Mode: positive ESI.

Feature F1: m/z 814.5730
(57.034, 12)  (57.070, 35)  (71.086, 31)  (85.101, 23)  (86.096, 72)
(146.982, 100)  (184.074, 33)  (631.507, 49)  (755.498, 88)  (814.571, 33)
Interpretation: Likely the lipid PC O-38:6 (C46H82NO7P, [M+Na]+). Estimated probability 0.72. tR 18.5 min. CE 32.
Assigned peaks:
- 814.571 = C46H82NNaO7P+ precursor
- 755.498 = C43H73NaO7P+
- 146.982 = C2H5NaO4P+
- 86.096 = C5H12N+
- 85.101 = C6H13+
- 71.086 = C5H11+
- 57.070 = C4H9+
- 57.034 = C3H5O+

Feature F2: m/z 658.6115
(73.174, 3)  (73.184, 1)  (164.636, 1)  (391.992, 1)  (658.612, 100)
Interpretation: Composition C41H81NNaO3+; not identified further. This ion alone may not settle the call. tR 18.4 min. CE 32.

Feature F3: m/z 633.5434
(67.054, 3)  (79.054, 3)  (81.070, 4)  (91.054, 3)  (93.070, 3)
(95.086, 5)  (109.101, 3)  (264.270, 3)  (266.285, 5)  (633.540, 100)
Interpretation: Low-mass fragments fit 109.101 C8H13+, 95.086 C7H11+, 93.070 C7H9+, 91.054 C7H7+, 81.070 C6H9+, 79.054 C6H7+, 67.054 C5H7+. tR 18.5 min. CE 32.

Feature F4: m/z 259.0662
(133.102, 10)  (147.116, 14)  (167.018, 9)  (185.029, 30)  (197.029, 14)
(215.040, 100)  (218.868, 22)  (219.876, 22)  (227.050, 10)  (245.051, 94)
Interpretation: Unassigned. The spectrum may be mixed. tR 18.5 min. CE 32.

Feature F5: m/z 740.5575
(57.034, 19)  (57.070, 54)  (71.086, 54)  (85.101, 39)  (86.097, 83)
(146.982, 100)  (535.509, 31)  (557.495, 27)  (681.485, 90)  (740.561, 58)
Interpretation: Likely the lipid PC O-32:1 (C40H80NO7P, [M+Na]+). Estimated probability 0.89. tR 18.5 min. CE 32.
Assigned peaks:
- 740.561 = C40H80NNaO7P+ precursor
- 681.485 = C37H71NaO7P+
- 557.495 = C37H65O3+
- 535.509 = C35H67O3+
- 146.982 = C2H5NaO4P+
- 86.097 = C5H12N+
- 85.101 = C6H13+
- 71.086 = C5H11+
- 57.070 = C4H9+
- 57.034 = C3H5O+

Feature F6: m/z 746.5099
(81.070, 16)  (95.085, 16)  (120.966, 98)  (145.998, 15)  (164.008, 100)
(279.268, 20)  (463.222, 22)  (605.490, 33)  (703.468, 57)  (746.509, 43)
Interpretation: Tentative composition C41H74NNaO7P+. Estimated probability 0.86. tR 18.4 min. CE 32.
Assigned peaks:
- 746.509 = C41H74NNaO7P+ precursor
- 703.468 = C39H69NaO7P+
- 605.490 = C39H66NaO3+
- 463.222 = C23H37NaO6P+
- 279.268 = C19H35O+
- 164.008 = C2H8NNaO4P+
- 145.998 = C2H6NNaO3P+
- 95.085 = C7H11+
- 81.070 = C6H9+

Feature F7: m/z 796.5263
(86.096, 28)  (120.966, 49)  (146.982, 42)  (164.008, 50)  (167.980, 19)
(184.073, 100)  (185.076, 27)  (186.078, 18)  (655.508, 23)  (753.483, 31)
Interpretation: Tentative composition C45H76NNaO7P+. This ion alone may not settle the call. Estimated probability 0.90. The spectrum may be mixed. tR 18.5 min. CE 32.
Assigned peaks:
- 753.483 = C43H71NaO7P+
- 164.008 = C2H8NNaO4P+
- 146.982 = C2H5NaO4P+
- 86.096 = C5H12N+

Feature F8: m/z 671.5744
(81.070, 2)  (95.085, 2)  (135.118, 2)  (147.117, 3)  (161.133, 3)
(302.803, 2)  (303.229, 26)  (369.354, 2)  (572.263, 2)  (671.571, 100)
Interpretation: A weak lead: CE 18:2, C45H76O2, [M+Na]+. Estimated probability 0.55. tR 18.5 min. CE 32.
Assigned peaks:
- 671.571 = C45H76NaO2+ precursor
- 303.229 = C18H32NaO2+
- 161.133 = C12H17+
- 147.117 = C11H15+
- 135.118 = C10H15+
- 95.085 = C7H11+
- 81.070 = C6H9+

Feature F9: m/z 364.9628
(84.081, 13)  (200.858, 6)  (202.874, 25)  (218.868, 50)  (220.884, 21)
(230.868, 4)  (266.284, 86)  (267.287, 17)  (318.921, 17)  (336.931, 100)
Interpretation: Likely inorganic or metal-containing ion. Estimated probability 0.80. tR 18.5 min. CE 32.

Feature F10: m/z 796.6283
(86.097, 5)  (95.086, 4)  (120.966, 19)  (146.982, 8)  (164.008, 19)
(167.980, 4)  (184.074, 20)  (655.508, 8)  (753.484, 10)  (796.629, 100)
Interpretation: Low-mass fragments fit 95.086 C7H11+, 86.097 C5H12N+. tR 18.5 min. CE 32.

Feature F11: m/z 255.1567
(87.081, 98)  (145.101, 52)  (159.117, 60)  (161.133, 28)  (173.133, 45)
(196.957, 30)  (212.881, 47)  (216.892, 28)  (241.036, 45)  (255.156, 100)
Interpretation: Low-mass fragments fit 87.081 C5H11O+. The spectrum may be mixed. tR 18.5 min. CE 32.

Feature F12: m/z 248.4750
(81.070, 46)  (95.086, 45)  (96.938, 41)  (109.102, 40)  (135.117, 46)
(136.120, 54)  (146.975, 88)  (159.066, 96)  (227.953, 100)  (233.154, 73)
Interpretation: Not annotated. The spectrum may be mixed. tR 18.5 min. CE 32.

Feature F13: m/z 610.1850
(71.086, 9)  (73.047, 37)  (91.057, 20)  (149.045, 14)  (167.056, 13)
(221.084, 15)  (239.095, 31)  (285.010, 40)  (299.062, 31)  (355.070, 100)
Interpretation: Likely siloxane background ion. Estimated probability 0.95. tR 18.4 min. CE 32.

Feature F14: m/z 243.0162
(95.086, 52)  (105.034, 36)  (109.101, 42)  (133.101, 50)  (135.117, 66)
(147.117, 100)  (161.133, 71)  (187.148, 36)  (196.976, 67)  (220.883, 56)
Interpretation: Likely inorganic or metal-containing ion. A better scan would help confirm this. Estimated probability 0.78. The spectrum may be mixed. tR 18.5 min. CE 32.

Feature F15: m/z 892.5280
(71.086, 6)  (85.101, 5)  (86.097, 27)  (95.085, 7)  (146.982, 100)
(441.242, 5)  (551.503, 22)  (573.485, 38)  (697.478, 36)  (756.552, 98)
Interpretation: Low-mass fragments fit 95.085 C7H11+, 86.097 C5H12N+, 71.086 C5H11+. tR 18.5 min. CE 32.

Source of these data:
Mass spectrometer: Thermo Q Exactive HF-X Orbitrap
Run type: pooled QC
Sample: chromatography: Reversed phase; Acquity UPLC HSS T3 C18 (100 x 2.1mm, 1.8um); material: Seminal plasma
Dataset: Sperm Environmental Epigenetics and Development Study (SEEDS)
